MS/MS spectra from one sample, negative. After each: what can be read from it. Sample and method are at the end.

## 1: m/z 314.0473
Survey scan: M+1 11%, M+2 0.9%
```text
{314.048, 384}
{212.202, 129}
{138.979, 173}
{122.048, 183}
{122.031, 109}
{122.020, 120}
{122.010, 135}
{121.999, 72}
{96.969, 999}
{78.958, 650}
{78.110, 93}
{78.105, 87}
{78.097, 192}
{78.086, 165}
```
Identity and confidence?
Reads as inorganic or metal-containing ion. Retention 12.4 min.

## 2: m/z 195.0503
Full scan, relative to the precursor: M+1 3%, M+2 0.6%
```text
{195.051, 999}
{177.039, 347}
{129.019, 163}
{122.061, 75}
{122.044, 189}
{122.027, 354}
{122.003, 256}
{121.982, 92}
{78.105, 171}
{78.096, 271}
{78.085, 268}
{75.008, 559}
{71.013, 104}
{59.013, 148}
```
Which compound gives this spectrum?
Ion formula C6H11O7-; adduct and structure open. Retention 10.7 min.

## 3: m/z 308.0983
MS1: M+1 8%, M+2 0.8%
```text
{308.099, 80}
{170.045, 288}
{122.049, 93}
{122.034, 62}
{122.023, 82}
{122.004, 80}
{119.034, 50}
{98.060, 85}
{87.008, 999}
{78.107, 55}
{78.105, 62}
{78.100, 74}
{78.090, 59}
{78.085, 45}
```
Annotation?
Ion formula C11H18NO9-; adduct and structure open. A better scan would help confirm this. Retention 10.5 min.

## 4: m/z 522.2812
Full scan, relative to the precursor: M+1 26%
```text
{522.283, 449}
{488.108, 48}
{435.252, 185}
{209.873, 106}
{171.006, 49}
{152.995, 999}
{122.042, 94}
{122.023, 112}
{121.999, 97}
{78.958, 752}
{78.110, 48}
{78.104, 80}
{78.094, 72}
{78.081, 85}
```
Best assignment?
Ion formula C24H45NO9P-; adduct and structure open. A better scan would help confirm this. Retention 2.6 min.

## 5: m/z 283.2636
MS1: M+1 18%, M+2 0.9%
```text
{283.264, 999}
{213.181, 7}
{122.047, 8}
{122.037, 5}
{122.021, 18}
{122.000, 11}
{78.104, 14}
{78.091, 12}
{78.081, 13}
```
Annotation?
Ion formula probably C18H35O2-. Retention 2.7 min.

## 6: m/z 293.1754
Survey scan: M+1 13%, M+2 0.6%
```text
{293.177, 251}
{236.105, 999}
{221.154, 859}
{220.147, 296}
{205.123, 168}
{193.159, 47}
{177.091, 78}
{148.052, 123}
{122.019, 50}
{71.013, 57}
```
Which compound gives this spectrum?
Ion formula C17H25O4-; adduct and structure open. A better scan would help confirm this. Retention 2.7 min.

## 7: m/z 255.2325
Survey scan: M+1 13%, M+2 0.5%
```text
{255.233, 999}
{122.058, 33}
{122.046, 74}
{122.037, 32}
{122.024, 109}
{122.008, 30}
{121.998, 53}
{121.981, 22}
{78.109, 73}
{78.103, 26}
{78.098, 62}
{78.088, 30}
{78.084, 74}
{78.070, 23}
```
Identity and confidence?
Ion formula probably C16H31O2-. A better scan would help confirm this. Retention 6.4 min.

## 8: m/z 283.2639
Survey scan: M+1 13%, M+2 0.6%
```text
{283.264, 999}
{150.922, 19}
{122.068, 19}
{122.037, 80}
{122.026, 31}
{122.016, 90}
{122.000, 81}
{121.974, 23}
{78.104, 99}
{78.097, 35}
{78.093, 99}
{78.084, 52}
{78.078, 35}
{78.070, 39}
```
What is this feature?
Ion formula C18H35O2-; adduct and structure open. A better scan would help confirm this. Retention 5.2 min.

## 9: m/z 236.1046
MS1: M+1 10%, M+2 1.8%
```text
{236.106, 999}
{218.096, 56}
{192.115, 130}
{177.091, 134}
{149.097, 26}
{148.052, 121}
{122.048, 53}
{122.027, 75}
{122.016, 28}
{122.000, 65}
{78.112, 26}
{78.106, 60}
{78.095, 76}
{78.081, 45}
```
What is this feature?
Neutral losses: H2O to 218.096, CO2 to 192.115. Formula: undetermined. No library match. Retention 2.7 min.

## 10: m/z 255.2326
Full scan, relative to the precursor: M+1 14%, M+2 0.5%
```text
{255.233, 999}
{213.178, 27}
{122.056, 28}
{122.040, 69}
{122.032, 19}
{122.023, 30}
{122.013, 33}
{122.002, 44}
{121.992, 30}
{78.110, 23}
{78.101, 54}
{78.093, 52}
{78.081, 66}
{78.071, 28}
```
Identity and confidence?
Ion formula probably C16H31O2-. A better scan would help confirm this. Retention 5.1 min.

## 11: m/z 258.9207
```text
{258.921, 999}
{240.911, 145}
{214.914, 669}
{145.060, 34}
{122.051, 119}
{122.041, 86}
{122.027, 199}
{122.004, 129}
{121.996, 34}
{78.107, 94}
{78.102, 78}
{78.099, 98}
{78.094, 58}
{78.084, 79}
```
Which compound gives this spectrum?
Reads as inorganic or metal-containing ion. A better scan would help confirm this. Retention 10.6 min.

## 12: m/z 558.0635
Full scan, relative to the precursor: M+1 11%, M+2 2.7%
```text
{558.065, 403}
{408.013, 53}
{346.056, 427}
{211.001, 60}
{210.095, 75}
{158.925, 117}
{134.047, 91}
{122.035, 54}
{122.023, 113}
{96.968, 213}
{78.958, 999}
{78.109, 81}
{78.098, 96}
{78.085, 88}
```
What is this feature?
Ion formula C15H22N5O14P2-; adduct and structure open. A better scan would help confirm this. Retention 12.2 min.

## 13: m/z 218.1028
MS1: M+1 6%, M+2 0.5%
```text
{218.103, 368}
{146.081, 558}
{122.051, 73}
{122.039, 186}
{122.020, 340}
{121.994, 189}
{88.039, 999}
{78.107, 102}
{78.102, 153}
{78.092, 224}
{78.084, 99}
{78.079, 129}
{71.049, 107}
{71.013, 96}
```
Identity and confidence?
Ion formula C9H16NO5-; adduct and structure open. Retention 6.1 min.

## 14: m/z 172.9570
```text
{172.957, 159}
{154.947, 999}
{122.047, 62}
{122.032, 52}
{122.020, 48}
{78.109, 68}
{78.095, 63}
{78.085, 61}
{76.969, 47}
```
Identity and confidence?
Reads as inorganic or metal-containing ion. A better scan would help confirm this. Retention 9.7 min.

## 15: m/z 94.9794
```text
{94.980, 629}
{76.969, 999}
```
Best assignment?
Reads as inorganic or metal-containing ion. Retention 12.9 min.

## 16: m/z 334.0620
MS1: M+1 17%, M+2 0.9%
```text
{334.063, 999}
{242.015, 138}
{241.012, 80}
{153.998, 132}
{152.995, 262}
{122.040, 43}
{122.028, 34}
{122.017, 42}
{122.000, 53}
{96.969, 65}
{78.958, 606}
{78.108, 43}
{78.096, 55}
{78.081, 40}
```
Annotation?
Ion formula C9H18O11P-; adduct and structure open. The selected precursor is its M+1 isotope peak. Retention 13.1 min.

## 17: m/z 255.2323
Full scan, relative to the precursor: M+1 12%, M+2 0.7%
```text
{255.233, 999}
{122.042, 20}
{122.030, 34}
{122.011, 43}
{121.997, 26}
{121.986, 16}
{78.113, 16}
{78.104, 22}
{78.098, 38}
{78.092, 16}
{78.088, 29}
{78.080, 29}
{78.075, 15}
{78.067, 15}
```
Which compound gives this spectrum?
Ion formula probably C16H31O2-. A better scan would help confirm this. Retention 3.9 min.

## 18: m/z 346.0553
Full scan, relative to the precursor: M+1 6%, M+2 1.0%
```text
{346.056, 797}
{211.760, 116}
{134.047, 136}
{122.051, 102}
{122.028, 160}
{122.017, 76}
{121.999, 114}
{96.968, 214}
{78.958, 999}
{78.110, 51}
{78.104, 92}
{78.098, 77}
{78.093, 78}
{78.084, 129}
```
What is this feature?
Ion formula C10H13N5O7P-; adduct and structure open. Retention 11.0 min.

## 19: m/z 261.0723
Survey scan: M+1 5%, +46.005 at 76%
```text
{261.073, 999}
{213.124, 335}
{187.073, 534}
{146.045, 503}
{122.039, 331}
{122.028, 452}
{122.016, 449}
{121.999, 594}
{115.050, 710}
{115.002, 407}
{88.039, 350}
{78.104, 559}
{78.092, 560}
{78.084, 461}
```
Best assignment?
Ion formula probably C9H13N2O7-. Retention 11.7 min.

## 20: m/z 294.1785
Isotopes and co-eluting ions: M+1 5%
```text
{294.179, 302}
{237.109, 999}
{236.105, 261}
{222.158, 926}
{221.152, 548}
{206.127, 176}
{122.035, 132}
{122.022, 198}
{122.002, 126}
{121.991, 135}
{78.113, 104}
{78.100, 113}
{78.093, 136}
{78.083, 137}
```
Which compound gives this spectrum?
Ion formula C17H25O4-; adduct and structure open. The selected precursor is its M+1 isotope peak. Retention 2.7 min.

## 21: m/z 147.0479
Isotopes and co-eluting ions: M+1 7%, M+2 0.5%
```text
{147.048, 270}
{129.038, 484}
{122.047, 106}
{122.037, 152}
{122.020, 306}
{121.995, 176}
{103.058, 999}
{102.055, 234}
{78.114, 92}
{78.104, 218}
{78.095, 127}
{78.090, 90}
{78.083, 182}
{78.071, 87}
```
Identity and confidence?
Neutral losses: H2O to 129.038, CO2 to 103.058. Formula: undetermined. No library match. Retention 11.8 min.

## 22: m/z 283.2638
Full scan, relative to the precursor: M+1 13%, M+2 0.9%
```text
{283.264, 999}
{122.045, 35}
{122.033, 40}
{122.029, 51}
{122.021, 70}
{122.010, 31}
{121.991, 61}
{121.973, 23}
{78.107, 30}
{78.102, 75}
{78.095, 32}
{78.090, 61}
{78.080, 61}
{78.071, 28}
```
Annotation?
Ion formula probably C18H35O2-. Retention 3.9 min.

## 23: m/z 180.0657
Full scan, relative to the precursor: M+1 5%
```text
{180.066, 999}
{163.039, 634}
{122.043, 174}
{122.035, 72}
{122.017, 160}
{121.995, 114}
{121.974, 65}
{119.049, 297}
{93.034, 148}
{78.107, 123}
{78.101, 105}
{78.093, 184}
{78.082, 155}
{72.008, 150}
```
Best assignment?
Neutral losses: NH3 to 163.039. Formula: undetermined. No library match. Retention 9.4 min.

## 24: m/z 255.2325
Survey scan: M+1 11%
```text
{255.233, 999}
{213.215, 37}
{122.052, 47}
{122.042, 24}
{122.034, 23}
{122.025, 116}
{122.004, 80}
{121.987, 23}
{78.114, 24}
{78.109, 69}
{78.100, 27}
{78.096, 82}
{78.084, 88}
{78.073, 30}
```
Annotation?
Ion formula probably C16H31O2-. A better scan would help confirm this. Retention 7.7 min.

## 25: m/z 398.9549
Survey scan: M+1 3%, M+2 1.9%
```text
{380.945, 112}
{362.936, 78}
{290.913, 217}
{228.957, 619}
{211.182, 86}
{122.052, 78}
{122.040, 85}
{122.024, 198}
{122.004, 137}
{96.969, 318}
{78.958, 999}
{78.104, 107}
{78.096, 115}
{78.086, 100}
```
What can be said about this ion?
Reads as inorganic or metal-containing ion. Retention 12.7 min.

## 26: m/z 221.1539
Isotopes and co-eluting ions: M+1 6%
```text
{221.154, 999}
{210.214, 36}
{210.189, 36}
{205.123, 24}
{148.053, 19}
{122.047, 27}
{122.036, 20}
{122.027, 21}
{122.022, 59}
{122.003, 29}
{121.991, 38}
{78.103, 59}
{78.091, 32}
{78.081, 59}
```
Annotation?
Ion formula C14H21O2-; adduct and structure open. Possibly formed in the source. Retention 2.7 min.

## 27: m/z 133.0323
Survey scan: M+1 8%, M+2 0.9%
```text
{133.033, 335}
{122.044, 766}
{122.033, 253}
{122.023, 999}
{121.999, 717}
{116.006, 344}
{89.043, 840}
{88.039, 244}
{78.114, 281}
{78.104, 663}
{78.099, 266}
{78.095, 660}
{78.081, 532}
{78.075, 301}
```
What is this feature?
Neutral losses: NH3 to 116.006, CO2 to 89.043. Formula: undetermined. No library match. Retention 12.1 min.

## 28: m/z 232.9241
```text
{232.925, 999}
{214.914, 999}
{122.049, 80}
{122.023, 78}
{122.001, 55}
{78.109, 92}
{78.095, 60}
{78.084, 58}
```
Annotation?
Reads as inorganic or metal-containing ion. A better scan would help confirm this. Retention 10.5 min.

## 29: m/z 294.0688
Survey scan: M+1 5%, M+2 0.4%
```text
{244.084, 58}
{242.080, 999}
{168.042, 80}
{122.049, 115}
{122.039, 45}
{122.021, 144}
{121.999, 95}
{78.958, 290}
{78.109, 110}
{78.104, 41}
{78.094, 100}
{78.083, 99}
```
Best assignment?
Ion formula probably C8H20ClNO6P-. The selected precursor is its M+2 isotope peak. Retention 10.8 min.

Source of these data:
Source: Mus musculus
MS platform: Thermo Q Exactive HF hybrid Orbitrap
Treatment: DON (6-diazo-5-oxo-L-norleucine)
Material: cultured cells
Sample metadata: chromatography: HILIC; SeQuant ZIC- pHILIC (150 x 2.1mm, 5um)
Study: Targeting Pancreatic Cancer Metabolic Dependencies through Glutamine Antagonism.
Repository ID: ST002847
